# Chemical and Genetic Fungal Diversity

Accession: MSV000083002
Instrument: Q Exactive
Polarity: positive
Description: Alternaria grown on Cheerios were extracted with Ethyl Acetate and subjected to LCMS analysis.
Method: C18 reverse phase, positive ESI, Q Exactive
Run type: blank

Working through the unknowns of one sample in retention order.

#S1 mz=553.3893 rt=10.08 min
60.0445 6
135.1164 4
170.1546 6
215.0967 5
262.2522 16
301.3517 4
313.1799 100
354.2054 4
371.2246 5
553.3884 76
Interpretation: Tentative composition C30H58NaO5S+. This scan alone may not settle the call. Estimated probability 0.69.
Ranked candidates for C30H58O5S [M+Na]+: Didodecyl 3,3'-sulphinylbispropionate, CCCCCCCCCCCCOC(=O)CC[S+]([O-])CCC(=O)OCCCCCCCCCCCC: 0.24; something else: 0.76
Peak formulas, by exact mass: 135.1164 = C10H15+; 313.1799 = C15H30NaO3S+; 371.2246 = C20H35O4S+ (loss of C10H23NaO); 553.3884 = C30H58NaO5S+ precursor

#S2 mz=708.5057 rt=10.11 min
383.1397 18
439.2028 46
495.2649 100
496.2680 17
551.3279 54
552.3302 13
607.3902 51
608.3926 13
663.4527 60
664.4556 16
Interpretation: No annotation.

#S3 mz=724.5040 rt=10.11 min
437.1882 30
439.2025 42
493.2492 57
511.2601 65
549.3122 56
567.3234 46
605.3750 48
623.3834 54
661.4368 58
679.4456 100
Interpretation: Mass differences fit C2H7N to 679.4456.

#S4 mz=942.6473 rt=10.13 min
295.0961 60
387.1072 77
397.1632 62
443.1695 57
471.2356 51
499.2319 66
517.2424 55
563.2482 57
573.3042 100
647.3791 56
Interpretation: No annotation.

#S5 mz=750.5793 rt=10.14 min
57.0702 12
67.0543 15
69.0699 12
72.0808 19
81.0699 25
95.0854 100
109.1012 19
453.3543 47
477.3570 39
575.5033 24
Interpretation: Small ions: 109.1012 C8H13+, 95.0854 C7H11+, 81.0699 C6H9+, 72.0808 C4H10N+, 69.0699 C5H9+, 67.0543 C5H7+, 57.0702 C4H9+.

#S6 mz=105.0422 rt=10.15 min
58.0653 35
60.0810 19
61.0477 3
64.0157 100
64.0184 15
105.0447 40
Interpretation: Tentative composition C4H6N2Na+. Estimated probability 0.62.
Peak formulas, by exact mass: 64.0157 = C2H3NNa+ (loss of C2H3N); 64.0184 = C4H2N+ (loss of H4NNa)

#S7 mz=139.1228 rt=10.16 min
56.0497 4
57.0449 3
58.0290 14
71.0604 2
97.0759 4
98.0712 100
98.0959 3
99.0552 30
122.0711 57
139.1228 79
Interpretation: Tentative composition C8H15N2+. This spectrum alone may not be enough to confirm it. Some main peaks are unassigned, so the spectrum may be mixed.

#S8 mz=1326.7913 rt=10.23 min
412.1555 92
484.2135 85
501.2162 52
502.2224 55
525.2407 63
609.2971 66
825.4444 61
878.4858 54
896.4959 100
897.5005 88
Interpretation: Tentative composition C63H112N11O17S+. Estimated probability 0.51.

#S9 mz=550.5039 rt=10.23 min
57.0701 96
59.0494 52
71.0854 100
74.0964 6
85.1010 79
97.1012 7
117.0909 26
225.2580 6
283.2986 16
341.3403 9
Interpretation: Small ions: 117.0909 C6H13O2+, 97.1012 C7H13+, 85.1010 C6H13+, 74.0964 C4H12N+, 71.0854 C5H11+, 59.0494 C3H7O+, 57.0701 C4H9+.

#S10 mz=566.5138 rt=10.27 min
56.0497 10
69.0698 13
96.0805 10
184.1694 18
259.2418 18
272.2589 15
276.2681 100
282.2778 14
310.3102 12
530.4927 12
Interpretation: Likely the lipid Cer 35:2;O3 (C35H67NO4, [M+H]+). Estimated probability 0.78.
Peak formulas, by exact mass: 56.0497 = C3H6N+; 69.0698 = C5H9+; 96.0805 = C6H10N+; 184.1694 = C11H22NO+; 259.2418 = C19H31+; 272.2589 = C16H34NO2+; 276.2681 = C19H34N+; 282.2778 = C18H36NO+; 310.3102 = C20H40NO+; 530.4927 = C35H64NO2+ (loss of 2 H2O)

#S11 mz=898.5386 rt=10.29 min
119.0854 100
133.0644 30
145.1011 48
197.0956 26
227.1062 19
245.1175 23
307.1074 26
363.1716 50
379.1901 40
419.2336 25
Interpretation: Small ions: 145.1011 C11H13+, 119.0854 C9H11+.

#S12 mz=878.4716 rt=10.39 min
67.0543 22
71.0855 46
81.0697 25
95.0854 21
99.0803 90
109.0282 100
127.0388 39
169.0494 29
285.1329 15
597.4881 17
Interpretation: Tentative composition C42H72NO18+. Estimated probability 0.56.
Peak formulas, by exact mass: 67.0543 = C5H7+; 71.0855 = C5H11+; 81.0697 = C6H9+; 95.0854 = C7H11+; 99.0803 = C6H11O+; 109.0282 = C6H5O2+; 127.0388 = C6H7O3+; 169.0494 = C8H9O4+; 285.1329 = C14H21O6+; 597.4881 = C39H65O4+

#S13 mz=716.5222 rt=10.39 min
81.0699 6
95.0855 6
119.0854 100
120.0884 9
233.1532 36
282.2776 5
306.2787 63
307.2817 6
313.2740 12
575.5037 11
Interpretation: Tentative composition C39H75NO8P+. This spectrum alone may not be enough to confirm it. Estimated probability 0.67.
Peak formulas, by exact mass: 81.0699 = C6H9+; 95.0855 = C7H11+; 119.0854 = C9H11+; 233.1532 = C15H21O2+; 282.2776 = C18H36NO+; 306.2787 = C20H36NO+; 313.2740 = C19H37O3+; 575.5037 = C37H67O4+ (loss of C2H8NO4P)

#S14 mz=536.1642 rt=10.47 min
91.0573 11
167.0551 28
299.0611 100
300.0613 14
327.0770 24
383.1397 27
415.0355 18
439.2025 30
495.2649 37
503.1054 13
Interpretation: Likely siloxane background ion. This scan alone may not settle the call. Estimated probability 0.93.

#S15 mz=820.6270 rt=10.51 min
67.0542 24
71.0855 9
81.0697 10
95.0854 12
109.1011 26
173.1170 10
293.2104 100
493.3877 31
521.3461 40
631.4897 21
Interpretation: Small ions: 173.1170 C9H17O3+, 109.1011 C8H13+, 95.0854 C7H11+, 81.0697 C6H9+, 71.0855 C5H11+, 67.0542 C5H7+.

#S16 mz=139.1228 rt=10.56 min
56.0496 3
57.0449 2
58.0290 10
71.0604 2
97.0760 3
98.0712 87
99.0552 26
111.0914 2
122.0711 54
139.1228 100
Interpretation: Tentative composition C8H15N2+. This spectrum alone may not be enough to confirm it. Some main peaks are unassigned, so the spectrum may be mixed.

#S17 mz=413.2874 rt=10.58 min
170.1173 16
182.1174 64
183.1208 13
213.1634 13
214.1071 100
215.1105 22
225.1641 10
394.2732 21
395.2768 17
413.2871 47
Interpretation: Tentative composition C26H38NO3+. What was isolated is the M+1 isotope of that ion.

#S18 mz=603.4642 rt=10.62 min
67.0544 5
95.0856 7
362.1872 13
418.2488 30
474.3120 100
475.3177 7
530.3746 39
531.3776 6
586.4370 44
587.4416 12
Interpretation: Tentative composition C36H64N2O3P+. Another ion of the same compound would help confirm this. Estimated probability 0.84.
Peak formulas, by exact mass: 67.0544 = C5H7+; 95.0856 = C7H11+; 362.1872 = C20H29NO3P+; 418.2488 = C24H37NO3P+ (loss of C12H27N); 474.3120 = C28H45NO3P+ (loss of C8H19N); 530.3746 = C32H53NO3P+ (loss of C4H11N); 586.4370 = C36H61NO3P+ (loss of NH3)

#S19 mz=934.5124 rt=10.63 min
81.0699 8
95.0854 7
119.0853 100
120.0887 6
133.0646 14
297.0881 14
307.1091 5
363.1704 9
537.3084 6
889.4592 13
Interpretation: Small ions: 119.0853 C9H11+, 95.0854 C7H11+, 81.0699 C6H9+.

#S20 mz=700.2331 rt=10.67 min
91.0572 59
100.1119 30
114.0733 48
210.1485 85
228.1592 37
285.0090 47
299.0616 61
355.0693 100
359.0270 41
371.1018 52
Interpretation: Likely siloxane background ion. Estimated probability 0.95.

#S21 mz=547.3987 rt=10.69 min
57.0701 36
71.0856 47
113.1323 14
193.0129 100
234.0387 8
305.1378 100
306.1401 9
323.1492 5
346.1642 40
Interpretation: C33H55O6+; most likely C33H54O6 as [M+H]+. No structure assigned. Estimated probability 0.98.
Ranked candidates for C33H54O6 [M+H]+: Tris(2-ethylhexyl)trimellitate, CCCCC(CC)COC(=O)c1ccc(C(=O)OCC(CC)CCCC)c(C(=O)OCC(CC)CCCC)c1: 0.30; tris(6-methylheptyl) benzene-1,2,4-tricarboxylate, CC(C)CCCCCOC(=O)c1ccc(C(=O)OCCCCCC(C)C)c(C(=O)OCCCCCC(C)C)c1: 0.12; trioctyl benzene-1,2,4-tricarboxylate, CCCCCCCCOC(=O)c1ccc(C(=O)OCCCCCCCC)c(C(=O)OCCCCCCCC)c1: 0.11; tris(2-ethylhexyl) benzene-1,2,3-tricarboxylate, CCCCC(CC)COC(=O)c1cccc(C(=O)OCC(CC)CCCC)c1C(=O)OCC(CC)CCCC: 0.04; tris(6-methylheptyl) benzene-1,2,3-tricarboxylate, CC(C)CCCCCOC(=O)c1cccc(C(=O)OCCCCCC(C)C)c1C(=O)OCCCCCC(C)C: 0.04; something else: 0.39
Peak formulas, by exact mass: 57.0701 = C4H9+; 71.0856 = C5H11+; 113.1323 = C8H17+; 193.0129 = C9H5O5+; 305.1378 = C17H21O5+; 323.1492 = C17H23O6+

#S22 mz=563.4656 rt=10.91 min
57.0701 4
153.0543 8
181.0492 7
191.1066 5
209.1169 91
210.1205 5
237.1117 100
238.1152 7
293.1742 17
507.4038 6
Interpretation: Tentative composition C35H63O5+. Estimated probability 0.52.
Peak formulas, by exact mass: 57.0701 = C4H9+; 153.0543 = C8H9O3+; 181.0492 = C9H9O4+; 191.1066 = C12H15O2+; 209.1169 = C12H17O3+; 237.1117 = C13H17O4+; 293.1742 = C17H25O4+; 507.4038 = C31H55O5+ (loss of C4H8)

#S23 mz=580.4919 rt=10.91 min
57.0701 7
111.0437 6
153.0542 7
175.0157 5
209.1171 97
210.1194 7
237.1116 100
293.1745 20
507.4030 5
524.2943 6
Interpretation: C35H66NO5+; most likely C35H62O5 as [M+NH4]+. No structure assigned. Estimated probability 0.85.
Peak formulas, by exact mass: 57.0701 = C4H9+; 111.0437 = C6H7O2+; 153.0542 = C8H9O3+; 209.1171 = C12H17O3+; 237.1116 = C13H17O4+; 293.1745 = C17H25O4+; 507.4030 = C31H55O5+ (loss of C4H11N)

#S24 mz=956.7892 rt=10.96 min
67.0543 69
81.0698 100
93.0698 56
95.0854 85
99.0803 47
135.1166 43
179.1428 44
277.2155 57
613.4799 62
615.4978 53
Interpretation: Tentative composition C57H107NNaO8+. Another ion of the same compound would help confirm this. Estimated probability 0.88.
Peak formulas, by exact mass: 67.0543 = C5H7+; 81.0698 = C6H9+; 93.0698 = C7H9+; 95.0854 = C7H11+; 99.0803 = C6H11O+; 135.1166 = C10H15+; 179.1428 = C12H19O+; 277.2155 = C18H29O2+; 613.4799 = C37H66NaO5+; 615.4978 = C39H67O5+

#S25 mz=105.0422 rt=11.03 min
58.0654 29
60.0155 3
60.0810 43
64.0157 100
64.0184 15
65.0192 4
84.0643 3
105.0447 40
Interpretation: Unknown.

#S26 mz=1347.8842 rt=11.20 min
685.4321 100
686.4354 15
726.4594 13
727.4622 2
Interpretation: Tentative composition C84H126NaO8P2+. Another ion of the same compound would help confirm this. Some main peaks are unassigned, so the spectrum may be mixed.

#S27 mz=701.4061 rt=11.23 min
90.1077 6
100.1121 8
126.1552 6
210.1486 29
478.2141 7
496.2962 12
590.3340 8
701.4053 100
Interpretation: Tentative composition C42H63KO4P+. Another ion of the same compound would help confirm this.

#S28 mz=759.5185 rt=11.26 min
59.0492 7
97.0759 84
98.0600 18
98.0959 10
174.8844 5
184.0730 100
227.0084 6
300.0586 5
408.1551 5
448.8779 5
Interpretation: Small ions: 98.0959 C6H12N+, 98.0600 C5H8NO+, 97.0759 C5H9N2+, 59.0492 C3H7O+.

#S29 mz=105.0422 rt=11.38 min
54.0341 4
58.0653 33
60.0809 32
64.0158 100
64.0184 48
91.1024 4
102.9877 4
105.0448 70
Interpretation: Not annotated.

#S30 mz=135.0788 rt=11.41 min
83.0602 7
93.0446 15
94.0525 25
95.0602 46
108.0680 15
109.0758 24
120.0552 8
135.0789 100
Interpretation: Mass differences fit HCN to 108.0680. Small ions: 120.0552 C6H6N3+, 95.0602 C5H7N2+, 93.0446 C5H5N2+.

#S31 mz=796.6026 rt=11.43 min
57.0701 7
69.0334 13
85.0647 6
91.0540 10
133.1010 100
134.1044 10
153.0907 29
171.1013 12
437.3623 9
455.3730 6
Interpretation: Small ions: 171.1013 C9H15O3+, 133.1010 C10H13+, 91.0540 C7H7+, 85.0647 C5H9O+, 69.0334 C4H5O+, 57.0701 C4H9+.

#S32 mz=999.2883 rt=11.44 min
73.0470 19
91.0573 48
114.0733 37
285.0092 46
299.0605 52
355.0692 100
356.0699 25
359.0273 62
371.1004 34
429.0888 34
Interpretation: Likely siloxane background ion. Estimated probability 0.95.

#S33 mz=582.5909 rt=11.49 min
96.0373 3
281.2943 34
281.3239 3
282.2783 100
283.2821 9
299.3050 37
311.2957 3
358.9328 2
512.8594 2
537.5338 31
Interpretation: [M+NH4]+ of C36H72N2O2; probably N-[2-(hexadecanoylamino)ethyl]octadecanamide, CCCCCCCCCCCCCCCCCC(=O)NCCNC(=O)CCCCCCCCCCCCCCC or a near isomer. Estimated probability 0.70.
Ranked candidates for C36H72N2O2 [M+NH4]+: N-[2-(hexadecanoylamino)ethyl]octadecanamide, CCCCCCCCCCCCCCCCCC(=O)NCCNC(=O)CCCCCCCCCCCCCCC: 0.70; something else: 0.30
Peak formulas, by exact mass: 281.2943 = C18H37N2+; 282.2783 = C18H36NO+; 299.3050 = C18H39N2O+; 537.5338 = C34H69N2O2+ (loss of C2H7N)

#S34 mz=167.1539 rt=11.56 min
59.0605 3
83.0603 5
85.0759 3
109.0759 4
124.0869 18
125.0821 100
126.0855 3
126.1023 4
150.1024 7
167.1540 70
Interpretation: Small ions: 83.0603 C4H7N2+.
